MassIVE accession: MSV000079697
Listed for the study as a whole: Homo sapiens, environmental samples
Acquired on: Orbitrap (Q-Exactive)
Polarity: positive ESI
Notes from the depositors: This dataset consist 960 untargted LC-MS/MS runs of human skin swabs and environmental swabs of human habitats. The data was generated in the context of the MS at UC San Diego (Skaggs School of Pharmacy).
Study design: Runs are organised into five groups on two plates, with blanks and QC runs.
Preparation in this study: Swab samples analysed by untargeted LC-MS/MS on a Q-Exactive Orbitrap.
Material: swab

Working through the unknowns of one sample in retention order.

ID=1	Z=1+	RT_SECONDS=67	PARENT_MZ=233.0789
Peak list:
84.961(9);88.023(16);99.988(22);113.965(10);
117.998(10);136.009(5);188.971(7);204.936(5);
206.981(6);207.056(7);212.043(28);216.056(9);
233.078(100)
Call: Likely inorganic or metal-containing ion. A better scan would help confirm this.

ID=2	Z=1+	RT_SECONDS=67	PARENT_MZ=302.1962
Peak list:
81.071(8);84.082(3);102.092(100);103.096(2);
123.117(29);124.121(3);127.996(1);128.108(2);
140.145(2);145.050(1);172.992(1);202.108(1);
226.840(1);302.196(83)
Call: Tentatively CC1(C)CC(OC(=O)CCC(=O)O)CC(C)(C)N1CCO (C15H27NO5, [M+H]+).
Candidates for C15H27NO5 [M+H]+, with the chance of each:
- CC1(C)CC(OC(=O)CCC(=O)O)CC(C)(C)N1CCO: 0.66
- CC1(C)CC(O)CC(C)(C)N1CCOC(=O)CCC(=O)O: 0.05
- CCON1C(C)(C)CC(OC(=O)CCC(=O)O)CC1(C)C: 0.04
- CC(O)N1C(C)(C)CC(OC(=O)CCC(=O)O)CC1(C)C: 0.03
- other: 0.22

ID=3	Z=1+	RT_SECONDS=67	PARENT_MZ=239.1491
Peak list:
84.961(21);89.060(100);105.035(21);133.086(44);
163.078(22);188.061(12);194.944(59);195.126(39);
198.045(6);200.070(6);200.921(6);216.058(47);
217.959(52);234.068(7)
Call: [M+H]+ of C10H22O6, probably pentaethylene glycol, OCCOCCOCCOCCOCCO. Much of the strong signal is not assigned to this ion.
